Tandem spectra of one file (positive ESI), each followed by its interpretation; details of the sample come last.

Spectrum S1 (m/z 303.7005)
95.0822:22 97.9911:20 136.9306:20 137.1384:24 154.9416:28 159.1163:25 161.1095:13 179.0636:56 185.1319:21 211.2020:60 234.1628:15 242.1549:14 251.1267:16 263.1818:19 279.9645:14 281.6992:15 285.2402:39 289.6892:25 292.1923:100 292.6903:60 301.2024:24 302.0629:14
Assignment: Unassigned. tR 8.3 min.

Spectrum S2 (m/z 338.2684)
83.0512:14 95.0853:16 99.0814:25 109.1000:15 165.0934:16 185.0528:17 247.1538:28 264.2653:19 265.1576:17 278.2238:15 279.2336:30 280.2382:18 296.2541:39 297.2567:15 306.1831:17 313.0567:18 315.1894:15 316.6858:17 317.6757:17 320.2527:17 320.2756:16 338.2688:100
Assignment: Composition C20H36NO3+; not identified further. Much of the strong signal is not assigned to this ion. tR 8.3 min.

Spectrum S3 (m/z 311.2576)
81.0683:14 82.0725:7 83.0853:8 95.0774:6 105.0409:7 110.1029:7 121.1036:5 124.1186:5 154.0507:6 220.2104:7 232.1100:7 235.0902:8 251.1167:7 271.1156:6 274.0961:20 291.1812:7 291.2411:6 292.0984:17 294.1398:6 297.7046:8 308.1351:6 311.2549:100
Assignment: Best ion formula, uncertain: C19H35O3+. This ion alone may not settle the call. tR 8.7 min.

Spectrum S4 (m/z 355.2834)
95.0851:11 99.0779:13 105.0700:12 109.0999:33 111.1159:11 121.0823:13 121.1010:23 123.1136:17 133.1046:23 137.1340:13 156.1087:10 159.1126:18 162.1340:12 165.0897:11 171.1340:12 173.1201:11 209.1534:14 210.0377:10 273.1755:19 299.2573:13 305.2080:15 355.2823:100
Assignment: Best ion formula, uncertain: C21H39O4+. tR 8.1 min.

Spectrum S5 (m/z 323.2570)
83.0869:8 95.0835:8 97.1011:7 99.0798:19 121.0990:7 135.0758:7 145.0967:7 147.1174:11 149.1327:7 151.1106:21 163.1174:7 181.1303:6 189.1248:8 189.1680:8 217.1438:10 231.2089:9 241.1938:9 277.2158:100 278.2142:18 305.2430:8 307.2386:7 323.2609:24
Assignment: Likely formula C20H34O3 ([M+H]+, ion C20H35O3+). tR 8.1 min.
Assigned peaks: m/z 97.1011 C7H13+ | m/z 99.0798 C6H11O+ | m/z 149.1327 C11H17+ | m/z 151.1106 C10H15O+ | m/z 231.2089 C17H27+ (C3H8O3 lost) | m/z 241.1938 C18H25+ (C2H10O3 lost) | m/z 277.2158 C18H29O2+ (C2H6O lost)

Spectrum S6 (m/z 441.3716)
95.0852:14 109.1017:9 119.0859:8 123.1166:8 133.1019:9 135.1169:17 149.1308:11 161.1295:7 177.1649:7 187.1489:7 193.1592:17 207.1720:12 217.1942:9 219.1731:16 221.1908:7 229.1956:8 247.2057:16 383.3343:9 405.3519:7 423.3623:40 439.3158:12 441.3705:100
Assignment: Composition C30H49O2+; not identified further. tR 8.2 min.

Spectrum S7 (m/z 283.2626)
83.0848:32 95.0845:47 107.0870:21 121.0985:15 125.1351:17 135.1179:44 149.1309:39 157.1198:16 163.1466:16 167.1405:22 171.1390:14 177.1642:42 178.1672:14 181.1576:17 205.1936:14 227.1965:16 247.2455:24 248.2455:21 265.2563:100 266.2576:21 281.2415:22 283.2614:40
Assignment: Composition C18H35O2+; not identified further. tR 8.5 min.

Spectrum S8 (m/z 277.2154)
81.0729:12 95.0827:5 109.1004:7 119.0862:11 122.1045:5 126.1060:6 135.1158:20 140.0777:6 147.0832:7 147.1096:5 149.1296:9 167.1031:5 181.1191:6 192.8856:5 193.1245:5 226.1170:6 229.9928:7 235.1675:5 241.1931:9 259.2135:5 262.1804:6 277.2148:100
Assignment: Likely formula C18H28O2 ([M+H]+, ion C18H29O2+). tR 8.7 min.

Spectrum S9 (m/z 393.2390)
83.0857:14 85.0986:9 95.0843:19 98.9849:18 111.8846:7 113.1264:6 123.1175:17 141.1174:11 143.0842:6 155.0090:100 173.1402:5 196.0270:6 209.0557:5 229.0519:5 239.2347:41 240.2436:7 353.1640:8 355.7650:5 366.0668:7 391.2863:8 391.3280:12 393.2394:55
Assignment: Likely formula C19H37O6P ([M+H]+, ion C19H38O6P+). tR 8.3 min.
Assigned peaks: m/z 83.0857 C6H11+ | m/z 95.0843 C7H11+ | m/z 143.0842 C11H11+ | m/z 155.0090 C3H8O5P+ | m/z 209.0557 C7H14O5P+ | m/z 393.2394 C19H38O6P+ precursor
Chance of each structure for C19H37O6P [M+H]+: 0.38 CPA(16:0/0:0), CCCCCCCCCCCCCCCC(=O)OCC1COP(=O)(O)O1 | 0.62 none of these

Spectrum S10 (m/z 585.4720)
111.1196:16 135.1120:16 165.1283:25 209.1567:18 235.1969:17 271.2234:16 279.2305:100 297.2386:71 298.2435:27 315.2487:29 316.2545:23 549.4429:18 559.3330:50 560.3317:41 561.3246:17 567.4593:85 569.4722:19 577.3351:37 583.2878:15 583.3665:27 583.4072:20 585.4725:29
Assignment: Best ion formula, uncertain: C34H65O7+. Much of the strong signal is not assigned to this ion. tR 8.8 min.

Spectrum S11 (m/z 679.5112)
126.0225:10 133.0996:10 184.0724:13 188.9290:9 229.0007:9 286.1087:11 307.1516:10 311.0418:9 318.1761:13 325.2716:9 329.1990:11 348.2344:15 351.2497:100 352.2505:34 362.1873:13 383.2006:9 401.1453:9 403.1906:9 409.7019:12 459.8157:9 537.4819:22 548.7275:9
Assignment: A weak lead: MG 16:1, C19H36O4, [2M+Na]+. This ion alone may not settle the call. tR 8.7 min.
Assigned peaks: m/z 184.0724 C9H12O4+• | m/z 307.1516 C17H23O5+ | m/z 325.2716 C20H37O3+ | m/z 351.2497 C19H36NaO4+ | m/z 537.4819 C32H66NaO4+

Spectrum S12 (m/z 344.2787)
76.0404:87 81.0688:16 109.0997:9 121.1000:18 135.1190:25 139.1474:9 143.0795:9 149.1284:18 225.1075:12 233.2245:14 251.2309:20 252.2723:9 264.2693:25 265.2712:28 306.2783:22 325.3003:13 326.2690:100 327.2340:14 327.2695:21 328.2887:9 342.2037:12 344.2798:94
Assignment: Composition C19H38NO4+; not identified further. tR 8.3 min.

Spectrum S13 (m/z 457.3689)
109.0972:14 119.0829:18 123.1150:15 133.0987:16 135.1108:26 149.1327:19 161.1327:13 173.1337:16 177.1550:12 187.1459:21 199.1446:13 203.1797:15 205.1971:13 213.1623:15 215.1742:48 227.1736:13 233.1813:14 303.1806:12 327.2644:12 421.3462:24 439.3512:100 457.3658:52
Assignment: Mass differences fit 2 H2O to 421.3462. tR 8.8 min.

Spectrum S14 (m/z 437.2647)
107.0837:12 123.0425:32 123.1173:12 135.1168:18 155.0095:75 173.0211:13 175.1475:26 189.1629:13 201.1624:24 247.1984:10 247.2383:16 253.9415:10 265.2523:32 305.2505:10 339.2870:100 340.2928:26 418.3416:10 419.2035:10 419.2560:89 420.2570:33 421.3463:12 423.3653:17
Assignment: Likely the lipid LPA 18:1 (C21H41O7P, [M+H]+). tR 8.6 min.
Assigned peaks: m/z 123.1173 C9H15+ | m/z 135.1168 C10H15+ | m/z 155.0095 C3H8O5P+ | m/z 173.0211 C3H10O6P+ | m/z 175.1475 C13H19+ | m/z 189.1629 C14H21+ | m/z 201.1624 C15H21+ | m/z 265.2523 C18H33O+ | m/z 339.2870 C21H39O3+ (H3PO4 lost)

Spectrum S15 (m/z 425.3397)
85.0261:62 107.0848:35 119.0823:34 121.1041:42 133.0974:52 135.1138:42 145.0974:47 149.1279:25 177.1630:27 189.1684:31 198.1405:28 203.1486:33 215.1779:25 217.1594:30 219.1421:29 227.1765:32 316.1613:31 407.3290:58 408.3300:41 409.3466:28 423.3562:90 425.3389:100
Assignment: Best ion formula, uncertain: C29H45O2+. Much of the strong signal is not assigned to this ion. tR 8.2 min.

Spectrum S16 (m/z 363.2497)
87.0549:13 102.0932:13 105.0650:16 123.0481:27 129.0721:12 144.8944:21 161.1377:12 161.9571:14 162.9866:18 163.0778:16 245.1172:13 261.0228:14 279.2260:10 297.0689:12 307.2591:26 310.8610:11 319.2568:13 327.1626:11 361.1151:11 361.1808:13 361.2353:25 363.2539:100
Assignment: Small ions: 105.0650 C3H9N2O2+, 87.0549 C3H7N2O+. tR 8.2 min.

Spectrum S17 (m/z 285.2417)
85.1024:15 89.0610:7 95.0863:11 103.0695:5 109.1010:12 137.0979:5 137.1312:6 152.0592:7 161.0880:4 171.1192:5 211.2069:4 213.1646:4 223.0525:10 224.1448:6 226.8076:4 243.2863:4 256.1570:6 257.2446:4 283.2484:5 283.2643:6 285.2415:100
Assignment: Likely formula C17H32O3 ([M+H]+, ion C17H33O3+). tR 8.4 min.

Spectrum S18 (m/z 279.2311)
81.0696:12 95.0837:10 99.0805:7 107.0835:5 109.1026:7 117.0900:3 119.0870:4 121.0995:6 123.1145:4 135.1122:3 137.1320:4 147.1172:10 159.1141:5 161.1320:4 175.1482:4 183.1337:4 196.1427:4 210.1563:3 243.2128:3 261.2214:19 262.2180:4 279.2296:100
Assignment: Composition C18H31O2+; not identified further. tR 8.3 min.

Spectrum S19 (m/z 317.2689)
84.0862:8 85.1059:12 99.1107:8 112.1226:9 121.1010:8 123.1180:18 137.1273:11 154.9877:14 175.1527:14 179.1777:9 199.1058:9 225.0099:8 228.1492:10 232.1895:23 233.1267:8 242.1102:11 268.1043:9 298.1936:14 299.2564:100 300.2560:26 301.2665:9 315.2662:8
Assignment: Best ion formula, uncertain: C18H37O4+. This scan alone may not settle the call. Much of the strong signal is not assigned to this ion. tR 8.8 min.

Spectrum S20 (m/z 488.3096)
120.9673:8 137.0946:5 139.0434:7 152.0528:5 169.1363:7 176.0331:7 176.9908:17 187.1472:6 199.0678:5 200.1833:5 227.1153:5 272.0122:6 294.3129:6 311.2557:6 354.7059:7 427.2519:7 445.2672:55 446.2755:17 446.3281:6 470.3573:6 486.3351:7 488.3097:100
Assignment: A weak lead: LPE O-18:1, C23H48NO6P, [M+Na]+. tR 8.6 min.
Assigned peaks: m/z 120.9673 C2H2O4P+ | m/z 137.0946 C9H13O+ | m/z 176.9908 C3H7NaO5P+ | m/z 187.1472 C14H19+ | m/z 311.2557 C19H35O3+ | m/z 445.2672 C21H43NaO6P+ (C2H5N lost) | m/z 488.3097 C23H48NNaO6P+ precursor

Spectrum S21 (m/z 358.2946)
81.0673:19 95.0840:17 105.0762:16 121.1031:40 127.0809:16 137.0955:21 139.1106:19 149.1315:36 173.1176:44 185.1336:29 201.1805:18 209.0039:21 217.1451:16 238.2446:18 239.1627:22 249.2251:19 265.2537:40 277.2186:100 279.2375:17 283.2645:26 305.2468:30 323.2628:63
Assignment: Best ion formula, uncertain: C20H40NO4+. tR 8.4 min.

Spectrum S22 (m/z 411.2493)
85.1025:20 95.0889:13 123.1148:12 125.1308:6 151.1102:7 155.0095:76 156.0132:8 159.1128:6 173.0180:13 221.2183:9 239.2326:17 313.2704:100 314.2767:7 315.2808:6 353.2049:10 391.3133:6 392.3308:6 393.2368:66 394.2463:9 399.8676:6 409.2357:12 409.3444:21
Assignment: Best ion formula, uncertain: C19H40O7P+. This scan alone may not settle the call. tR 8.3 min.

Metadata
Sample origin: Mus musculus
Acquired on: maXis
Health: autism spectrum disorder model
Dataset: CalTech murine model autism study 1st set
